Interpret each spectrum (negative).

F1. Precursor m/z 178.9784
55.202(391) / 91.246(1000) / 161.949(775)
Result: Likely inorganic or metal-containing ion. A better scan would help confirm this. tR 172 s. Energy setting: 15.

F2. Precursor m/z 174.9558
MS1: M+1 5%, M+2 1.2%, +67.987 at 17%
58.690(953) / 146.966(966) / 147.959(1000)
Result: Tentative composition CH5O6P2-. A better scan would help confirm this. Much of the strong signal is not assigned to this ion. tR 137 s. Energy setting: 15.

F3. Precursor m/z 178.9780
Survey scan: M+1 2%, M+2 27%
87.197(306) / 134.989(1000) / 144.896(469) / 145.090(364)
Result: Likely inorganic or metal-containing ion. A better scan would help confirm this. tR 135 s. Energy setting: 15.

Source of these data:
Instrument: Waters SYNAPT G2-S
